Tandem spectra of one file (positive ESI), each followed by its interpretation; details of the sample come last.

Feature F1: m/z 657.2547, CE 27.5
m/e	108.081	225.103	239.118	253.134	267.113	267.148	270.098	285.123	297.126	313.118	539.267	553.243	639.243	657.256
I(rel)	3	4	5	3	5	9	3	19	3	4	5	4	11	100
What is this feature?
Low-mass fragments fit 108.081 C7H10N+. Ranked ion formulas (unconfirmed): C32H43ClN2NaO9+ (score 0.11, explains 96%).

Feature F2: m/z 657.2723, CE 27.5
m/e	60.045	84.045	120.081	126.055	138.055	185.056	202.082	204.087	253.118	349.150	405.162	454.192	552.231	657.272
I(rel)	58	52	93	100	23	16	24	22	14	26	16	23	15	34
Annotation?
Losses from the precursor: C8H13NO5 to 454.192. Low-mass fragments fit 138.055 C7H8NO2+, 126.055 C6H8NO2+, 120.081 C8H10N+, 84.045 C4H6NO+.

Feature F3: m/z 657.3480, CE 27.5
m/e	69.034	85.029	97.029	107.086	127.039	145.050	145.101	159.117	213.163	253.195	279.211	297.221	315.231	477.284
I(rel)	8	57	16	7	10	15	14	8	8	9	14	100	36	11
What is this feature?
C33H53O13+; most likely C33H52O13 as [M+H]+. No structure assigned. Likely class: Steroids and steroid derivatives.
Peaks:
477.284 C27H41O7+
315.231 C21H31O2+
297.221 C21H29O+
279.211 C21H27+
253.195 C19H25+
213.163 C16H21+
159.117 C12H15+
145.101 C11H13+
145.050 C6H9O4+
127.039 C6H7O3+
107.086 C8H11+
97.029 C5H5O2+
85.029 C4H5O2+
69.034 C4H5O+

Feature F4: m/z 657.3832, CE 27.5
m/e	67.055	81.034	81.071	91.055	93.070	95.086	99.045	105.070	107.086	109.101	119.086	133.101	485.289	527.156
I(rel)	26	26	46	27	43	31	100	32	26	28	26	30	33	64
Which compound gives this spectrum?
Tentative composition C34H57O12+.
Peaks:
133.101 C10H13+
119.086 C9H11+
109.101 C8H13+
107.086 C8H11+
105.070 C8H9+
99.045 C5H7O2+
95.086 C7H11+
93.070 C7H9+
91.055 C7H7+
81.071 C6H9+
81.034 C5H5O+
67.055 C5H7+

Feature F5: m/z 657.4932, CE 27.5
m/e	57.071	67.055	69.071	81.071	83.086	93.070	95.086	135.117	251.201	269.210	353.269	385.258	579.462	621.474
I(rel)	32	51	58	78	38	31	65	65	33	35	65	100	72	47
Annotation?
Losses from the precursor: 2 H2O to 621.474. Low-mass fragments fit 135.117 C10H15+, 95.086 C7H11+, 93.070 C7H9+, 83.086 C6H11+.

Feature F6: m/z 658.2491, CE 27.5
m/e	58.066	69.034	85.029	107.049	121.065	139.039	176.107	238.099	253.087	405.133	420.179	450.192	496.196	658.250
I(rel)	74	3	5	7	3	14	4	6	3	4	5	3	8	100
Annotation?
Losses from the precursor: C6H10O5 to 496.196. Low-mass fragments fit 139.039 C7H7O3+, 107.049 C7H7O+, 85.029 C4H5O2+.

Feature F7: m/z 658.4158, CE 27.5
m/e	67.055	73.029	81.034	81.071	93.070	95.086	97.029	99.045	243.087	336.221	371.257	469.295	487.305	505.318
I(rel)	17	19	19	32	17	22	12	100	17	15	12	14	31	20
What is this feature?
Low-mass fragments fit 99.045 C5H7O2+, 97.029 C5H5O2+, 95.086 C7H11+, 93.070 C7H9+, 81.071 C6H9+, 81.034 C5H5O+, 73.029 C3H5O2+.

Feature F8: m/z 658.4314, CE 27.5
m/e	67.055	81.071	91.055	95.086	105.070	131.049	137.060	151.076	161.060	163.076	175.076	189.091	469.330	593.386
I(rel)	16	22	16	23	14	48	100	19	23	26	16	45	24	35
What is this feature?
Tentative composition C38H60NO8+.
Possible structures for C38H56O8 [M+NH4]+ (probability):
0.15 CCCCCCCCCCCCCCCCCC(=O)OC(c1ccc(O)c(OC)c1)C1COC(=O)C1Cc1ccc(O)c(OC)c1
0.85 not listed
Peaks:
593.386 C37H53O6+ loss of CH7NO2
469.330 C30H45O4+
189.091 C12H13O2+
175.076 C11H11O2+
163.076 C10H11O2+
161.060 C10H9O2+
151.076 C9H11O2+
137.060 C8H9O2+
131.049 C9H7O+
105.070 C8H9+
95.086 C7H11+
91.055 C7H7+
81.071 C6H9+
67.055 C5H7+

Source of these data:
Species named by the depositors: Coptis chinensis
Instrument: Q Exactive
Title: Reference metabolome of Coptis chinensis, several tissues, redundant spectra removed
